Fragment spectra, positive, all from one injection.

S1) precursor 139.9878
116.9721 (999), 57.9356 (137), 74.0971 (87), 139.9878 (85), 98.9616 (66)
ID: Likely inorganic or metal-containing ion. This scan alone may not settle the call. Confidence 0.78. RT 528 s.

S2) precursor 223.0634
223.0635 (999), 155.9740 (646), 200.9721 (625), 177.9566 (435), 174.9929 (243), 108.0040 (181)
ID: Likely inorganic or metal-containing ion. This scan alone may not settle the call. Confidence 0.78. RT 528 s.

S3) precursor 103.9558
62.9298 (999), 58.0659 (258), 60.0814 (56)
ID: Likely inorganic or metal-containing ion. This scan alone may not settle the call. Confidence 0.74. RT 529 s.

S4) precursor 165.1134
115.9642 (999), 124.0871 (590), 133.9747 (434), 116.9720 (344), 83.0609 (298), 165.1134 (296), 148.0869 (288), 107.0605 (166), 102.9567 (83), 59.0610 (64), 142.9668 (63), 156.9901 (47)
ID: Ion formula probably C8H13N4+. Some main peaks are unassigned, so the spectrum may be mixed. RT 530 s.

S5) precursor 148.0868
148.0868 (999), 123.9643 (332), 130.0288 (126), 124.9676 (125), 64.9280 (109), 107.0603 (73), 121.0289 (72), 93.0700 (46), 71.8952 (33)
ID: Ion formula probably C8H10N3+. RT 531 s.

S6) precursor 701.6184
384.3256 (999, C26H42NO+), 401.3517 (547), 105.0703 (426, C8H9+), 131.0856 (420, C10H11+), 117.0704 (251, C9H9+), 145.1015 (174, C11H13+), 665.5959 (130), 385.3307 (120), 159.1167 (114, C12H15+), 355.2992 (99, C25H39O+), 367.2991 (84), 633.9527 (68), 143.0863 (65, C11H11+), 173.1310 (64)
ID: [M+H]+ of C44H80N2O4; a weak lead is CCCCCCC(O)CCCCCCCCCCC(=O)NCc1cccc(CNC(=O)CCCCCCCCCCC(O)CCCCCC)c1 or something close to it. Likely class: Fatty Acyls. Confidence 0.52. RT 531 s.
Candidates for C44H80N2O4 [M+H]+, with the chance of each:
CCCCCCC(O)CCCCCCCCCCC(=O)NCc1cccc(CNC(=O)CCCCCCCCCCC(O)CCCCCC)c1 (0.52)
other (0.48)

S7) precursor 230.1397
230.1400 (999, C12H16N5+ precursor), 148.0868 (127, C8H10N3+ (loss of C4H6N2)), 189.1131 (105, C10H13N4+ (loss of C2H3N)), 124.0871 (78, C6H10N3+), 99.1382 (43), 77.0791 (35)
ID: Composition C12H16N5+; not identified further. This scan alone may not settle the call. Confidence 0.97. RT 532 s.

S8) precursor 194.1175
194.1174 (999, C11H16NO2+ precursor), 135.0441 (565, C8H7O2+ (loss of C3H9N)), 58.0659 (195, C3H8N+), 107.0493 (57, C7H7O+ (loss of C4H9NO)), 170.1444 (34), 152.0537 (33), 61.0729 (29)
ID: Tentatively (4-carboxyphenyl)methyl-trimethylazanium, C[N+](C)(C)Cc1ccc(C(=O)O)cc1 (C11H16NO2, [M]+). Confidence 0.57. RT 544 s.
Candidates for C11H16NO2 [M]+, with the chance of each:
(4-carboxyphenyl)methyl-trimethylazanium, C[N+](C)(C)Cc1ccc(C(=O)O)cc1 (0.57)
(3-carboxyphenyl)methyl-trimethylazanium, C[N+](C)(C)Cc1cccc(C(=O)O)c1 (0.06)
other (0.37)

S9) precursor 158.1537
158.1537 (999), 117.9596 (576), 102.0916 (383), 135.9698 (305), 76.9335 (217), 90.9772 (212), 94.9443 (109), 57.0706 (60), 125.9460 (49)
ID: Ion C9H20NO+, likely [M+H]+ of C9H19NO; structure open. Some main peaks are unassigned, so the spectrum may be mixed. RT 545 s.

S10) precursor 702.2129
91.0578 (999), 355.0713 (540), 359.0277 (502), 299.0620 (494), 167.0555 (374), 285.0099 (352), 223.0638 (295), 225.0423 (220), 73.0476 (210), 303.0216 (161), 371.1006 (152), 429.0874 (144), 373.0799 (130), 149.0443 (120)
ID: Likely siloxane background ion. Confidence 0.95. RT 554 s.

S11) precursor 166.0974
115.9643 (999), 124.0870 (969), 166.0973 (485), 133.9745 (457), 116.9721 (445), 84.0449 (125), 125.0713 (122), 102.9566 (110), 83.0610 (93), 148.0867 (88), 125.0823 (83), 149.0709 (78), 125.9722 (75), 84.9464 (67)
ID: Composition C8H12N3O+; not identified further. This scan alone may not settle the call. Some main peaks are unassigned, so the spectrum may be mixed. RT 555 s.

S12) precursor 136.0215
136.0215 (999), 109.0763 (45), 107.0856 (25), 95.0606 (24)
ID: Ion formula probably C7H6NS+. This scan alone may not settle the call. RT 560 s.

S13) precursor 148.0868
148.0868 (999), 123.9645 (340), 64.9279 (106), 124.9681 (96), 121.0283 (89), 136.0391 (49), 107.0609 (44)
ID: Ion C8H10N3+, likely [M+H]+ of C8H9N3; structure open. RT 561 s.

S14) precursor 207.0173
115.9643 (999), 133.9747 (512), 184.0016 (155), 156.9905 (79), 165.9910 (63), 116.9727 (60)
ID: Likely inorganic or metal-containing ion. This scan alone may not settle the call. Confidence 0.77. RT 573 s.

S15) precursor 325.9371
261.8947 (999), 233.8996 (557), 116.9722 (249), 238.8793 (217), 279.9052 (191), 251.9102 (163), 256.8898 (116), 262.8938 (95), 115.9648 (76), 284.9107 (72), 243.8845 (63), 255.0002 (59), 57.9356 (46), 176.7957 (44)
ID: Likely inorganic or metal-containing ion. Confidence 0.80. RT 574 s.

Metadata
MS platform: Q Exactive
Run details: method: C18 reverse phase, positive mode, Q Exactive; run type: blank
Study: ONR Primary - Stool and Plasma
